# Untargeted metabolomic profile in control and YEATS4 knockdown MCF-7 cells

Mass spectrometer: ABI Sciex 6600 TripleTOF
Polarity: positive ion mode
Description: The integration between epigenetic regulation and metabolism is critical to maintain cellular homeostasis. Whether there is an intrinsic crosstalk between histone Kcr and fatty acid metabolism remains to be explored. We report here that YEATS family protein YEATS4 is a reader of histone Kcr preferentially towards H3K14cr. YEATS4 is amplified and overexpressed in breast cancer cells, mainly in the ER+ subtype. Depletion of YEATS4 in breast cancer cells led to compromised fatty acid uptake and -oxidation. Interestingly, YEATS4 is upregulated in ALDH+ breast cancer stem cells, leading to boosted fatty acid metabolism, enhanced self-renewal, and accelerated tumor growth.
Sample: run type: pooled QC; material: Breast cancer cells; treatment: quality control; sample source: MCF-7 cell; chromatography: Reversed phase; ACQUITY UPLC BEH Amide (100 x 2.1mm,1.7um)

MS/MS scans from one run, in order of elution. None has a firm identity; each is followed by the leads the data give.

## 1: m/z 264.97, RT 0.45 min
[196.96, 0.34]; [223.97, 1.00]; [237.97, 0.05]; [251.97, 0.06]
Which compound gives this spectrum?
Reads as inorganic or metal-containing ion. This scan alone may not settle the call. Confidence 0.58.

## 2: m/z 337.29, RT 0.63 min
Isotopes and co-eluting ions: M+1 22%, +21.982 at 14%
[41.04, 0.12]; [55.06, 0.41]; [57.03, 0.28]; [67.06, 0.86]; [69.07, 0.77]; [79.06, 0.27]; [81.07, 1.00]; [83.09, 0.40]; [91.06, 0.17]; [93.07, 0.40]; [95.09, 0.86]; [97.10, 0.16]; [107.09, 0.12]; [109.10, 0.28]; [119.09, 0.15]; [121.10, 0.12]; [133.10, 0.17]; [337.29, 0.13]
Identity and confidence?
Tentative composition C20H37N2O2+. Confidence 0.52.

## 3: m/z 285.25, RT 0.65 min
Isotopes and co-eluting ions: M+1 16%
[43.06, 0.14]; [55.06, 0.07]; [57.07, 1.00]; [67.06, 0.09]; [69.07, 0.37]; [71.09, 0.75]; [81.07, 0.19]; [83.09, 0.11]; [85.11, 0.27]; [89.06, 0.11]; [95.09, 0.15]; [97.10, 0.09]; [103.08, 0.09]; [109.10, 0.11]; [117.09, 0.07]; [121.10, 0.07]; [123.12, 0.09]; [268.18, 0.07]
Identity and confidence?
Tentative composition C16H33N2O2+.

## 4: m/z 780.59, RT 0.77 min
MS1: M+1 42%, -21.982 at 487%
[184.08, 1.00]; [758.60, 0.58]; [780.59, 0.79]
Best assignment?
Tentative composition C45H83NO7P+. This scan alone may not settle the call.

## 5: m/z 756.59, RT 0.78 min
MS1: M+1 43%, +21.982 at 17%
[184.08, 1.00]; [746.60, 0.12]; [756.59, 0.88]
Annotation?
Tentative composition C43H83NO7P+. This scan alone may not settle the call.

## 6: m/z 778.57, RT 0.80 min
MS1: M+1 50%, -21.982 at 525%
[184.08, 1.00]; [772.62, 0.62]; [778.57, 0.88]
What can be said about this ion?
Tentative composition C43H82NNaO7P+. Another ion of the same compound would help confirm this.

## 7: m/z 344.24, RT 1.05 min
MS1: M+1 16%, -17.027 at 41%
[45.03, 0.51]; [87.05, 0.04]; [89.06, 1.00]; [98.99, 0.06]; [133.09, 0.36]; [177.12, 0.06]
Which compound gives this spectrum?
Tentative composition C18H34NO5+. This spectrum alone may not be enough to confirm it. Confidence 0.84.

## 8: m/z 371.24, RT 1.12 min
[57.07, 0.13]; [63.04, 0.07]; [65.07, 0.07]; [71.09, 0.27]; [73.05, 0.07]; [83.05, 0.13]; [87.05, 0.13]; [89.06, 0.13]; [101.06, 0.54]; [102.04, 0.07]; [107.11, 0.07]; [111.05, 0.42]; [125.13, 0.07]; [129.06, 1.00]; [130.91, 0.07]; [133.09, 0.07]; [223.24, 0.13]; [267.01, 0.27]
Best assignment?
Tentative composition C20H35O6+. This scan alone may not settle the call. Confidence 0.75.

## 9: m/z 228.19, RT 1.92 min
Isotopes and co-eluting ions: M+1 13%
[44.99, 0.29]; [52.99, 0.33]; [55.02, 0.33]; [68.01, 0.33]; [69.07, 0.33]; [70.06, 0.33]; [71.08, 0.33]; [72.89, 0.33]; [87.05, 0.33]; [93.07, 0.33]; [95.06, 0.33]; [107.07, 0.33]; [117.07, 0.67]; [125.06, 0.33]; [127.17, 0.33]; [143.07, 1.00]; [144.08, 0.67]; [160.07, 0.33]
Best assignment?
Tentative composition C13H26NO2+. This scan alone may not settle the call.

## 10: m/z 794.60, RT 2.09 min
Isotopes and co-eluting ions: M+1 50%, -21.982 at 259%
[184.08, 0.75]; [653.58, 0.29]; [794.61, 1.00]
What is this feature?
Tentative composition C46H85NO7P+.

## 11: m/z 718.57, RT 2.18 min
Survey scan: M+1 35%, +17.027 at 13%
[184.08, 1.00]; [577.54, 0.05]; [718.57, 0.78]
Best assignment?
Tentative composition C40H81NO7P+. This scan alone may not settle the call.

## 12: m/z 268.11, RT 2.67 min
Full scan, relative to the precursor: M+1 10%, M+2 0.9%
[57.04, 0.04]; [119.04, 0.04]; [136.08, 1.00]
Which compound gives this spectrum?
Tentative composition C9H14N7O3+. Confidence 0.54.

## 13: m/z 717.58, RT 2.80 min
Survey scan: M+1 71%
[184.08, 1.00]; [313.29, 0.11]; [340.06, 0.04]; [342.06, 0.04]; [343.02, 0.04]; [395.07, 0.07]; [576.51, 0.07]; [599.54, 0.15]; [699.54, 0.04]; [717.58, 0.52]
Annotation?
Tentative composition C40H82N2O6P+.

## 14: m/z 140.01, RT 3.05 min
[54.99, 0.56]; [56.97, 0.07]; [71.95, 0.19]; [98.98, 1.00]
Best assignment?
Reads as inorganic or metal-containing ion. Confidence 0.80.

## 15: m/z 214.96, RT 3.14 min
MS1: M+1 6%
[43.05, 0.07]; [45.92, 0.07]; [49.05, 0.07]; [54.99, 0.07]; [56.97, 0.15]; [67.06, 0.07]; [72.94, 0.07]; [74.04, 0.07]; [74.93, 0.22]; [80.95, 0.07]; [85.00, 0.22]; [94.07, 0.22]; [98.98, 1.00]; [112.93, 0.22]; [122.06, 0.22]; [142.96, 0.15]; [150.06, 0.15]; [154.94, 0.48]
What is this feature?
Reads as inorganic or metal-containing ion. This scan alone may not settle the call. Confidence 0.78.

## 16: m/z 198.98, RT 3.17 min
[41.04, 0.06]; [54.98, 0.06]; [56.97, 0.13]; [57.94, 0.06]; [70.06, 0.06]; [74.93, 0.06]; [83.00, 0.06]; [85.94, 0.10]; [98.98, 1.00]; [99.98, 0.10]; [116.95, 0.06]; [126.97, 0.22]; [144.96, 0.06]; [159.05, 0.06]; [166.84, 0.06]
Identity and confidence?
Reads as inorganic or metal-containing ion. This scan alone may not settle the call. Confidence 0.78.

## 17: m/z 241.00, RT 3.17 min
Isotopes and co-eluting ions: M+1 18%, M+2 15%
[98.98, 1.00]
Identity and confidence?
Reads as inorganic or metal-containing ion. Confidence 0.80.

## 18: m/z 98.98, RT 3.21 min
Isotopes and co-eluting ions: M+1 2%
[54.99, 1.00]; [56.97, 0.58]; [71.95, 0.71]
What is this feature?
Reads as inorganic or metal-containing ion. Confidence 0.80.

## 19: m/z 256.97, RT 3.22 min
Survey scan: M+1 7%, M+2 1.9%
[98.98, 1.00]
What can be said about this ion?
Reads as inorganic or metal-containing ion. Confidence 0.80.

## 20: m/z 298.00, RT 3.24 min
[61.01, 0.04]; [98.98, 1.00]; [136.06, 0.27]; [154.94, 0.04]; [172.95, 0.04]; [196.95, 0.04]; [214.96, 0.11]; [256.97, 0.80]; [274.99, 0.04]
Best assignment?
Reads as inorganic or metal-containing ion. Confidence 0.80.

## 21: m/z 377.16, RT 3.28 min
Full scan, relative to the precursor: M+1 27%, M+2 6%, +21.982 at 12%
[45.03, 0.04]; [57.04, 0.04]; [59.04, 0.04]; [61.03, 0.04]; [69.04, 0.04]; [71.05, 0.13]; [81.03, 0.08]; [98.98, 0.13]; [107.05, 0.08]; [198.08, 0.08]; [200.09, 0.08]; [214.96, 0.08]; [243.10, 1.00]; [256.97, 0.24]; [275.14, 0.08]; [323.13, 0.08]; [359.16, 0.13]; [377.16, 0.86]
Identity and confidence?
Tentative composition C20H25O7+. This scan alone may not settle the call.

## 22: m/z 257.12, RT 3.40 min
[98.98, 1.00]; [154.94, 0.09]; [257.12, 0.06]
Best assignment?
Reads as inorganic or metal-containing ion. Confidence 0.80. The spectrum may be mixed.

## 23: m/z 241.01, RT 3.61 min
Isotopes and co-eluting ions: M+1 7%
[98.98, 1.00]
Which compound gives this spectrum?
Reads as inorganic or metal-containing ion. Confidence 0.80.

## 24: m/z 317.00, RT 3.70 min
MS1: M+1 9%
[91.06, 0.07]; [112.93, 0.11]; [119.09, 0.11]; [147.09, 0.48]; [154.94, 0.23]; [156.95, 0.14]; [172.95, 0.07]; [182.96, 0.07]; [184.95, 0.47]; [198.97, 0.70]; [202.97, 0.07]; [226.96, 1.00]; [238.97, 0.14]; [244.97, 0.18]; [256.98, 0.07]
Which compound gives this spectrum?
Reads as inorganic or metal-containing ion. Confidence 0.80.

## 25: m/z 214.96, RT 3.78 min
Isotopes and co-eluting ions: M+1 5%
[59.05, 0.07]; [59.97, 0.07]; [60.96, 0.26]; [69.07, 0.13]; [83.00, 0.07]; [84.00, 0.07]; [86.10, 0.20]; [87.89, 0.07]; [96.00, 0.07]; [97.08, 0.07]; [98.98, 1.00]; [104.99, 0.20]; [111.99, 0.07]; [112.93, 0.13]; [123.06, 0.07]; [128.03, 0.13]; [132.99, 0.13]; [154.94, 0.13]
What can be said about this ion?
Reads as inorganic or metal-containing ion. This scan alone may not settle the call. Confidence 0.77.
